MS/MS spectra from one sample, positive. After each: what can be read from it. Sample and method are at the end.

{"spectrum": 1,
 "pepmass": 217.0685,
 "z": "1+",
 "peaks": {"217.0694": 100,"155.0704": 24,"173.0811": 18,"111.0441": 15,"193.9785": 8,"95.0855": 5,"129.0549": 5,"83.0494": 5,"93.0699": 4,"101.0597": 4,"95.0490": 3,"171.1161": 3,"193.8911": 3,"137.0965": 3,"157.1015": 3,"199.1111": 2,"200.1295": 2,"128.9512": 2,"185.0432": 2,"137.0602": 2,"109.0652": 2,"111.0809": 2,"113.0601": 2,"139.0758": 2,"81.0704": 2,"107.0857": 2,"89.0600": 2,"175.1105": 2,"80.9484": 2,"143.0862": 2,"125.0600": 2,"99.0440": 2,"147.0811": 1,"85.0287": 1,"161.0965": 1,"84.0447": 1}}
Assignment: Ion formula probably C7H14NaO6+. A better scan would help confirm this. It comes off at 0.9 min.

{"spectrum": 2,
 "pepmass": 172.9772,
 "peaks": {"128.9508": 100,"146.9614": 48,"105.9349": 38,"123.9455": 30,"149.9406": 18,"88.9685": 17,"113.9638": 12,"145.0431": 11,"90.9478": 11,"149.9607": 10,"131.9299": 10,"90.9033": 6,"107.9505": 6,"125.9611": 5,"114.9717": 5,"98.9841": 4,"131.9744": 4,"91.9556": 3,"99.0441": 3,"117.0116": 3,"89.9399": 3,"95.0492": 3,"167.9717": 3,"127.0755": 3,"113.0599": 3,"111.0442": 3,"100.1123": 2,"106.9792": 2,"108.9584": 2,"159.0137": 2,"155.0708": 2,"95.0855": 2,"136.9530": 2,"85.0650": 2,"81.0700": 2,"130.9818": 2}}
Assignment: Likely inorganic or metal-containing ion. It comes off at 0.9 min.

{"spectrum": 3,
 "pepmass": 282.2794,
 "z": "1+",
 "peaks": {"282.2792": [100, "C18H36NO+ (precursor)"],"83.0858": [56, "C6H11+ (loss of C12H25NO)"],"97.1012": [52, "C7H13+ (loss of C11H23NO)"],"95.0856": [49, "C7H11+ (loss of C11H25NO)"],"135.1170": [40, "C10H15+ (loss of C8H21NO)"],"81.0701": [38, "C6H9+"],"247.2417": [37, "C18H31+ (loss of H2O + NH3)"],"265.2533": [29, "C18H33O+ (loss of NH3)"],"97.0286": 28,"149.1322": [28, "C11H17+ (loss of C7H19NO)"],"100.0757": [27, "C5H10NO+ (loss of C13H26)"],"107.0857": [26, "C8H11+ (loss of C10H25NO)"],"121.1014": [25, "C9H13+ (loss of C9H23NO)"],"109.1012": [23, "C8H13+ (loss of C10H23NO)"],"85.0285": 22,"114.0915": [18, "C6H12NO+ (loss of C12H24)"],"264.1243": 18,"86.0602": [18, "C4H8NO+ (loss of C14H28)"],"115.0390": 18,"111.1168": [18, "C8H15+ (loss of C10H21NO)"],"163.1481": 17,"136.0619": 17,"97.0649": [17, "C6H9O+ (loss of C12H27N)"],"93.0701": [17, "C7H9+ (loss of C11H27NO)"],"133.0496": 15,"111.0808": [15, "C7H11O+ (loss of C11H25N)"],"265.1146": 15,"128.1072": [14, "C7H14NO+ (loss of C11H22)"],"109.0285": 14,"247.1338": 13,"139.1115": [13, "C9H15O+ (loss of C9H21N)"],"123.1172": [12, "C9H15+ (loss of C9H21NO)"],"150.0777": 11,"264.1609": 11,"191.1791": 11,"83.0493": [10, "C5H7O+ (loss of C13H29N)"]}}
Assignment: A weak lead: FA 18:1 amide, C18H35NO, [M+H]+. It comes off at 0.9 min.

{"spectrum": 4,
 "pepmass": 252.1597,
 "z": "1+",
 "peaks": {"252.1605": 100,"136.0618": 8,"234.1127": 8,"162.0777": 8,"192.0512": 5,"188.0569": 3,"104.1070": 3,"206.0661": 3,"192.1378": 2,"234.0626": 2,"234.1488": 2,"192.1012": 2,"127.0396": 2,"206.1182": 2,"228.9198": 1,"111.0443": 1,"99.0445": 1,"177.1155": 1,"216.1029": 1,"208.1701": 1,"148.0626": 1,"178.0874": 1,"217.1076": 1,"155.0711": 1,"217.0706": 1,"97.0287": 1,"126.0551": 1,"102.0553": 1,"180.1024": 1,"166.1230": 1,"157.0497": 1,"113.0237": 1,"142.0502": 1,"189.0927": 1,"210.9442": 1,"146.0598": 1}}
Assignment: Ion formula probably C14H22NO3+. A better scan would help confirm this. It comes off at 0.8 min.

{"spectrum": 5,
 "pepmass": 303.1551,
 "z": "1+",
 "peaks": {"303.1560": [100, "C13H23N2O6+ (precursor)"],"186.1000": 11,"256.1057": [10, "C11H16N2O5+•"],"211.1078": [9, "C10H15N2O3+ (loss of C3H8O3)"],"244.1418": 9,"259.1286": [7, "C11H19N2O5+ (loss of C2H4O)"],"197.0923": [6, "C9H13N2O3+ (loss of C4H10O3)"],"212.1156": [4, "C10H16N2O3+•"],"288.1319": [3, "C12H20N2O6+•"],"238.0949": [2, "C11H14N2O4+•"],"227.1389": [2, "C11H19N2O3+ (loss of C2H4O3)"],"199.1079": [2, "C9H15N2O3+ (loss of C4H8O3)"],"200.1150": 2,"257.1505": [1, "C12H21N2O4+ (loss of CH2O2)"],"165.1025": [1, "C9H13N2O+ (loss of C4H10O5)"],"213.1238": [1, "C10H17N2O3+ (loss of C3H6O3)"],"183.1142": 1,"210.1003": [1, "C10H14N2O3+•"],"285.1493": 1,"110.0602": [1, "C6H8NO+ (loss of C7H15NO5)"],"124.0759": [1, "C7H10NO+ (loss of C6H13NO5)"],"112.0762": [1, "C6H10NO+ (loss of C7H13NO5)"],"244.1186": [1, "C11H18NO5+ (loss of C2H5NO)"],"137.0709": [1, "C7H9N2O+ (loss of C6H14O5)"],"128.0708": [1, "C6H10NO2+ (loss of C7H13NO4)"],"267.1340": [1, "C13H19N2O4+ (loss of 2 H2O)"],"239.1038": [1, "C11H15N2O4+ (loss of C2H8O2)"],"169.0981": [1, "C8H13N2O2+ (loss of C5H10O4)"],"187.0841": 1,"271.1293": [1, "C12H19N2O5+ (loss of CH4O)"],"172.0844": 1,"245.1138": [1, "C10H17N2O5+ (loss of C3H6O)"],"154.0863": [1, "C8H12NO2+ (loss of C5H11NO4)"],"257.1157": 1,"225.0871": [1, "C10H13N2O4+ (loss of C3H10O2)"],"139.0392": [1, "C7H7O3+ (loss of C6H16N2O3)"]}}
Assignment: Ion C13H23N2O6+, likely [M+H]+ of C13H22N2O6; structure open. A better scan would help confirm this. It comes off at 1.0 min.

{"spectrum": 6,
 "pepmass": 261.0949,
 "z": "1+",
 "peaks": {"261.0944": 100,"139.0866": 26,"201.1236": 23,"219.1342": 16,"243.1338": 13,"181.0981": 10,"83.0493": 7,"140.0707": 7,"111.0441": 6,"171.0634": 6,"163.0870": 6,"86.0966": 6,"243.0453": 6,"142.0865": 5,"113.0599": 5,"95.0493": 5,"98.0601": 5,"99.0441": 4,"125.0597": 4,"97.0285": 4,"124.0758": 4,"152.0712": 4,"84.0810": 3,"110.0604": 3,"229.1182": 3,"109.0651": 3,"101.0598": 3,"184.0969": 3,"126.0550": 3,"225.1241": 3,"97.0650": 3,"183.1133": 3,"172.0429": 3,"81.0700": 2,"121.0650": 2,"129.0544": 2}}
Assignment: Small ions: 142.0865 C7H12NO2+, 140.0707 C7H10NO2+, 139.0866 C7H11N2O+, 129.0544 C6H9O3+, 126.0550 C6H8NO2+, 125.0597 C7H9O2+, 124.0758 C7H10NO+, 121.0650 C8H9O+, 111.0441 C6H7O2+, 110.0604 C6H8NO+, 109.0651 C7H9O+, 101.0598 C5H9O2+, 99.0441 C5H7O2+, 98.0601 C5H8NO+, 97.0650 C6H9O+, 97.0285 C5H5O2+, 95.0493 C6H7O+, 86.0966 C5H12N+, 84.0810 C5H10N+, 83.0493 C5H7O+, 81.0700 C6H9+. Often a marker: 86.0966 (leucine or isoleucine immonium); isomers are possible. It comes off at 0.9 min.

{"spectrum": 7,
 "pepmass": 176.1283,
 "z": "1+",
 "peaks": {"176.1283": [100, "C8H18NO3+ (precursor)"],"125.0026": 15,"106.9920": 11,"98.0601": [7, "C5H8NO+ (loss of C3H10O2)"],"118.0863": [7, "C5H12NO2+ (loss of C3H6O)"],"102.0550": [7, "C4H8NO2+ (loss of C4H10O)"],"115.0754": [6, "C6H11O2+ (loss of C2H7NO)"],"158.0030": 6,"97.0076": 5,"75.0443": [4, "C3H7O2+ (loss of C5H11NO)"],"116.0707": [4, "C5H10NO2+ (loss of C3H8O)"],"158.0814": 4,"117.0547": [4, "C5H9O3+ (loss of C3H9N)"],"158.1177": [4, "C8H16NO2+ (loss of H2O)"],"130.0862": [3, "C6H12NO2+ (loss of C2H6O)"],"85.0285": [3, "C4H5O2+ (loss of C4H13NO)"],"159.1256": 3,"148.0186": 3,"100.1122": [3, "C6H14N+ (loss of C2H4O3)"],"144.1020": [2, "C7H14NO2+ (loss of CH4O)"],"84.0446": [2, "C4H6NO+ (loss of C4H12O2)"],"166.0292": 2,"99.0440": [2, "C5H7O2+ (loss of C3H11NO)"],"140.0705": 2,"114.1278": [2, "C7H16N+ (loss of CH2O3)"],"100.0757": [2, "C5H10NO+ (loss of C3H8O2)"],"97.0648": [2, "C6H9O+ (loss of C2H9NO2)"],"112.0757": [2, "C6H10NO+ (loss of C2H8O2)"],"144.0655": 2,"130.0660": 2,"113.0597": [1, "C6H9O2+ (loss of C2H9NO)"],"78.9972": 1,"126.0551": 1,"114.0912": [1, "C6H12NO+ (loss of C2H6O2)"],"88.0757": [1, "C4H10NO+ (loss of C4H8O2)"],"158.0600": 1}}
Assignment: Ion C8H18NO3+, likely [M+H]+ of C8H17NO3; structure open. A better scan would help confirm this. It comes off at 0.9 min.

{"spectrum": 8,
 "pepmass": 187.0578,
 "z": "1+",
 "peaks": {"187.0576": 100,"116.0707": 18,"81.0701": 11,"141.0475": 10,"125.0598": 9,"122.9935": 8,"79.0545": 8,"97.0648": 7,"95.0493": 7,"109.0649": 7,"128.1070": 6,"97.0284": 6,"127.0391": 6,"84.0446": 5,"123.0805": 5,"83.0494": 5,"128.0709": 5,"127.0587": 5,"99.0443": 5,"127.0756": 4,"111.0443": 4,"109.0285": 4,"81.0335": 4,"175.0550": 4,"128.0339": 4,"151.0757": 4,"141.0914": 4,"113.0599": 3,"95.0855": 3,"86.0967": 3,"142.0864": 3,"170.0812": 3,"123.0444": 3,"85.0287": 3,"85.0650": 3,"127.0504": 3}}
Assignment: Small ions: 128.0339 C5H6NO3+, 127.0504 C5H7N2O2+, 85.0650 C5H9O+, 84.0446 C4H6NO+. Often a marker: 84.0446 (glutamate or glutamine fragment); isomers are possible. It comes off at 0.9 min.

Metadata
Source given for the study: environmental samples
MS platform: Q Exactive
Study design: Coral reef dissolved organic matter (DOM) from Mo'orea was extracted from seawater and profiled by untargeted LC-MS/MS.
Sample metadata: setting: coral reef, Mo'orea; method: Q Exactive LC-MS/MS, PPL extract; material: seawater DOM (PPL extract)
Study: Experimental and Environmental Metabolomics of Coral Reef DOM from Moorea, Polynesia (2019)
